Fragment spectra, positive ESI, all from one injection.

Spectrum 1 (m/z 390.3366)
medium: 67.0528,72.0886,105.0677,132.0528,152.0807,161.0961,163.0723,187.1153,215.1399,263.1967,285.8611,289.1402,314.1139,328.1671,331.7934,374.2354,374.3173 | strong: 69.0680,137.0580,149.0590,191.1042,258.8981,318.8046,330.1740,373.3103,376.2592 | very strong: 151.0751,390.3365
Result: Ion formula C25H44NO2+; adduct and structure open. Much of the strong signal is not assigned to this ion. tR 2.7 min.

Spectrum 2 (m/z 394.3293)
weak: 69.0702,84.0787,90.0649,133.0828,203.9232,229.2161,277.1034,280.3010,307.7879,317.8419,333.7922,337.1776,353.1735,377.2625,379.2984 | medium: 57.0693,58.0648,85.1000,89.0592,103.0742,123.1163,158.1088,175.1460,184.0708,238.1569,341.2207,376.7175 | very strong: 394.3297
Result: By mass alone: 123.1163 C9H15+, 89.0592 C4H9O2+, 69.0702 C5H9+, 58.0648 C3H8N+, 57.0693 C4H9+. Often a marker: 89.0592 (polyethylene glycol unit); isomers are possible. No formula scored well. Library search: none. tR 2.8 min.

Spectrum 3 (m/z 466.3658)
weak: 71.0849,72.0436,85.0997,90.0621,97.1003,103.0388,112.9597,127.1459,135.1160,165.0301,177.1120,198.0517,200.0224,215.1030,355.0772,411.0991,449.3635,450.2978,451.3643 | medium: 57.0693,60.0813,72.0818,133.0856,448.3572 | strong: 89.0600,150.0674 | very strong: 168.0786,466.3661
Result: Ion C24H53NO5P+, likely [M+H]+ of C24H52NO5P; structure open. This scan alone may not settle the call. tR 3.3 min.
Annotated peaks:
- m/z 57.0693 C4H9+
- m/z 60.0813 C3H10N+
- m/z 71.0849 C5H11+
- m/z 72.0436 C3H6NO+
- m/z 97.1003 C7H13+
- m/z 135.1160 C10H15+
- m/z 165.0301 C5H10O4P+
- m/z 168.0786 C5H15NO3P+
- m/z 198.0517 C5H13NO5P+
- m/z 215.1030 C7H20O5P+
- m/z 448.3572 C24H51NO4P+ loss of H2O
- m/z 466.3661 C24H53NO5P+ precursor
Candidates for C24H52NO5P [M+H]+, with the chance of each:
- CCCCCCCCCCCCCCCCOCC(O)COP(=O)([O-])CC[N+](C)(C)C (in silico), p=17%
- not listed, p=83%

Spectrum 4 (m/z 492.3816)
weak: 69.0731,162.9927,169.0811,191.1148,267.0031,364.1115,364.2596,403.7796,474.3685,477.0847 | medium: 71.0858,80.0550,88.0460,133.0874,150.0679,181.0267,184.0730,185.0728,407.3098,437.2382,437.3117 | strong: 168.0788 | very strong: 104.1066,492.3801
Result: Best ion formula, uncertain: C26H55NO5P+. tR 3.5 min.
Annotated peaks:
- m/z 71.0858 C5H11+
- m/z 104.1066 C5H14NO+
- m/z 168.0788 C5H15NO3P+
- m/z 181.0267 C5H10O5P+
- m/z 364.2596 C18H39NO4P+ loss of C8H16O
- m/z 492.3801 C26H55NO5P+ precursor

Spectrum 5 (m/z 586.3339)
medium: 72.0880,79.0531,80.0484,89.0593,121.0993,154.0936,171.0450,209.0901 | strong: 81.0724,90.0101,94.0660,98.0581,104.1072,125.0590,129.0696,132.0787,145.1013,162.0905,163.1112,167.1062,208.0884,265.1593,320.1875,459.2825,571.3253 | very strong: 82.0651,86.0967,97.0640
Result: By mass alone: 145.1013 C11H13+, 129.0696 C10H9+, 104.1072 C5H14NO+, 89.0593 C4H9O2+, 86.0967 C5H12N+, 82.0651 C5H8N+. Often a marker: 104.1072 (choline), 89.0593 (polyethylene glycol unit), 86.0967 (leucine or isoleucine immonium); isomers are possible. No formula scored well. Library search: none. tR 4.1 min.

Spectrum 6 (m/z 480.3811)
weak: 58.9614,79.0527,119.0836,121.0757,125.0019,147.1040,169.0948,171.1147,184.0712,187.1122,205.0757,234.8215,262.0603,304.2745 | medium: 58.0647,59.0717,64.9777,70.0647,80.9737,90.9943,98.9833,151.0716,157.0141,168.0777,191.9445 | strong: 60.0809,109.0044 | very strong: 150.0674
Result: Best ion formula, uncertain: C25H55NO5P+. tR 4.2 min.
Annotated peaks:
- m/z 58.0647 C3H8N+
- m/z 60.0809 C3H10N+
- m/z 70.0647 C4H8N+
- m/z 80.9737 H2O3P+
- m/z 98.9833 H4O4P+
- m/z 109.0044 C2H6O3P+
- m/z 168.0777 C5H15NO3P+
- m/z 187.1122 C13H15O+

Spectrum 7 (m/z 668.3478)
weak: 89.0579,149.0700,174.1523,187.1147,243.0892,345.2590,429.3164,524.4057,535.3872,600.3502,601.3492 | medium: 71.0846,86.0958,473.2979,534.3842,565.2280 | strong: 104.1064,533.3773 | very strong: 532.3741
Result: By mass alone: 104.1064 C5H14NO+, 86.0958 C5H12N+, 71.0846 C5H11+. Often a marker: 104.1064 (choline); isomers are possible. No formula scored well. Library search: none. tR 4.4 min.

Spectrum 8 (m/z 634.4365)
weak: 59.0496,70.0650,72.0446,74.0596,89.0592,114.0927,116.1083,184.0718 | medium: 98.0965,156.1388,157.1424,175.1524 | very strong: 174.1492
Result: By mass alone: 174.1492 C9H20NO2+, 156.1388 C9H18NO+, 98.0965 C6H12N+. No formula scored well. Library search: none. tR 4.4 min.

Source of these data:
Source: Tunicata
Acquired on: 6545 Q-TOF LC/MS
Preparation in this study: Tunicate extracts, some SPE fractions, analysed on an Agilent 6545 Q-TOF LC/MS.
Method: Agilent 6545 Q-TOF LC/MS
Material: tunicate
Project: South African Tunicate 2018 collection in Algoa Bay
